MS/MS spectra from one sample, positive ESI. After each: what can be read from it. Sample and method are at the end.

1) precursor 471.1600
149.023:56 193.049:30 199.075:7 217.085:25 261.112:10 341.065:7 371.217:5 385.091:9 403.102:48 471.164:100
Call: Tentative formulas, best first: C20H27N2O11+ (87% of fragment height). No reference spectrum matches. Observed at 559 s.

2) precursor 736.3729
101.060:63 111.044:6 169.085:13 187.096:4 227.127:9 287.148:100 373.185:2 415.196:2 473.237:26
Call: Tentative formulas, best first: C34H58NO16+ (100% of fragment height). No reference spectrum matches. Observed at 555 s.

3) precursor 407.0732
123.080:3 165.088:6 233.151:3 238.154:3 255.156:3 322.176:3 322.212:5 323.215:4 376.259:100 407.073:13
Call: Best ion formula, uncertain: C20H16NaO8+. Another ion of the same compound would help confirm this. Some main peaks are unassigned, so the spectrum may be mixed. Observed at 524 s.

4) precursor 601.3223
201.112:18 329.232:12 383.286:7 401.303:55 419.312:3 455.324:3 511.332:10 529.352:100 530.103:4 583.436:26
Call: Ion formula C30H49O12+; adduct and structure open. This scan alone may not settle the call. Some main peaks are unassigned, so the spectrum may be mixed. Observed at 575 s.

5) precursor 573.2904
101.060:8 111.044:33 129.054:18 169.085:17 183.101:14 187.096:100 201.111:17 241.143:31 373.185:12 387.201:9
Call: Likely formula C28H44O12 ([M+H]+, ion C28H45O12+). Observed at 568 s.
Peak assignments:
  387.201: C19H31O8+
  373.185: C18H29O8+
  241.143: C13H21O4+
  201.111: C10H17O4+
  187.096: C9H15O4+
  183.101: C10H15O3+
  169.085: C9H13O3+
  129.054: C6H9O3+
  111.044: C6H7O2+
  101.060: C5H9O2+

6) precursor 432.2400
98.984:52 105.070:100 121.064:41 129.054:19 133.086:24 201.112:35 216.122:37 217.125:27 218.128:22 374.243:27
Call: Low-mass fragments fit 105.070 C8H9+. Formula: undetermined. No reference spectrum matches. Observed at 550 s.

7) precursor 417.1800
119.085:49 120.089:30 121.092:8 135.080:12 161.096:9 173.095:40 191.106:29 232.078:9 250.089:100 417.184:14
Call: Likely formula C22H25NO4S ([M+NH4]+, ion C22H29N2O4S+). Likely class: Benzene and substituted derivatives. Observed at 542 s.
Peak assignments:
  417.184: C22H29N2O4S+ precursor
  250.089: C13H16NO2S+
  232.078: C13H14NOS+
  191.106: C12H15O2+
  173.095: C12H13O+
  161.096: C11H13O+
  135.080: C9H11O+
  119.085: C9H11+

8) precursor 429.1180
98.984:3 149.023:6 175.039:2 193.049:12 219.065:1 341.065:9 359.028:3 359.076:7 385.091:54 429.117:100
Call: Likely formula C22H20O9 ([M+H]+, ion C22H21O9+). Likely class: Carboxylic acids and derivatives. Observed at 456 s.
Peak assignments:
  429.117: C22H21O9+ precursor
  385.091: C20H17O8+ (loss of C2H4O)
  359.076: C18H15O8+ (loss of C4H6O)
  341.065: C18H13O7+ (loss of C4H8O2)
  193.049: C10H9O4+
  175.039: C10H7O3+
  149.023: C8H5O3+
Ranked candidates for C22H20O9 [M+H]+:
  O=C1OCCOCCOC(=O)c2cccc(c2)C(=O)OCCOC(=O)c2cccc1c2 0.27
  O=C1OCCOCCOC(=O)c2ccc(cc2)C(=O)OCCOC(=O)c2ccc1cc2 0.27
  other 0.46

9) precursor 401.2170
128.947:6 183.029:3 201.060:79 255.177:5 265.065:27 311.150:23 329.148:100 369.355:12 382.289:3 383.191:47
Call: Ion formula C20H33O8+; adduct and structure open. This scan alone may not settle the call. Some main peaks are unassigned, so the spectrum may be mixed. Observed at 453 s.

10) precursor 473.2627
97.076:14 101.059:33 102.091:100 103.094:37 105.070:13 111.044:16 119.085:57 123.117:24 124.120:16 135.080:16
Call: Low-mass fragments fit 123.117 C9H15+, 119.085 C9H11+, 105.070 C8H9+, 97.076 C5H9N2+. Formula: undetermined. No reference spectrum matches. Observed at 539 s.

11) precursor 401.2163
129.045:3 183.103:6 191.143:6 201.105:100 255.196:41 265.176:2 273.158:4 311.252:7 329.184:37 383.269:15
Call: Ion formula C20H33O8+; adduct and structure open. This scan alone may not settle the call. Some main peaks are unassigned, so the spectrum may be mixed. Observed at 516 s.

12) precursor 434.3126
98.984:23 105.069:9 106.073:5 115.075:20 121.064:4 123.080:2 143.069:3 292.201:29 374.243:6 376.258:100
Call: Low-mass fragments fit 105.069 C8H9+. Formula: undetermined. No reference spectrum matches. Observed at 460 s.

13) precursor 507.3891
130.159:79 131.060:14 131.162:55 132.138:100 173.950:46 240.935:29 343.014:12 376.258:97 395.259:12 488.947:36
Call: Best ion formula, uncertain: C28H51N4O4+. This scan alone may not settle the call. Observed at 513 s.
Peak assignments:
  376.258: C21H34N3O3+
  132.138: C7H18NO+
  131.060: C8H7N2+
  130.159: C8H20N+

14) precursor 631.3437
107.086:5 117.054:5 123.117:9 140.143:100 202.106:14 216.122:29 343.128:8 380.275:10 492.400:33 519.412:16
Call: Low-mass fragments fit 140.143 C9H18N+, 123.117 C9H15+, 117.054 C5H9O3+, 107.086 C8H11+. Formula: undetermined. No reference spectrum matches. Observed at 571 s.

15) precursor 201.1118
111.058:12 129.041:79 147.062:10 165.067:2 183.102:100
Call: Ion formula C10H17O4+; adduct and structure open. This scan alone may not settle the call. Observed at 468 s.
Peak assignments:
  183.102: C10H15O3+ (loss of H2O)
Ranked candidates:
  1,6-dioxacyclododecane-7,12-dione, O=C1CCCCC(=O)OCCCCO1 as [M+H]+ 0.39
  2-methyl-1,5-dioxacycloundecane-6,11-dione, CC1CCOC(=O)CCCCC(=O)O1 as [M+H]+ 0.07
  6-(2-hydroxybutoxy)-6-oxohexanoic acid, CCC(O)COC(=O)CCCCC(=O)O as [M+H-H2O]+ 0.05
  3-methyl-1,5-dioxacycloundecane-6,11-dione, CC1COC(=O)CCCCC(=O)OC1 as [M+H]+ 0.04
  2,3-dimethyl-1,4-dioxecane-5,10-dione, CC1OC(=O)CCCCC(=O)OC1C as [M+H]+ 0.04
  other 0.41

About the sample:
Species: Homo sapiens
MS platform: LTQ Orbitrap Velos
Study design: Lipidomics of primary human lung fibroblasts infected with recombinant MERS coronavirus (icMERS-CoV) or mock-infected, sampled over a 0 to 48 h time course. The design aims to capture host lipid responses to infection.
Sample: method: lipidomics LC-MS/MS, HSST3 column, positive mode; treatment: icMERS-CoV infection; time: 12 h; material: primary lung fibroblasts
Title: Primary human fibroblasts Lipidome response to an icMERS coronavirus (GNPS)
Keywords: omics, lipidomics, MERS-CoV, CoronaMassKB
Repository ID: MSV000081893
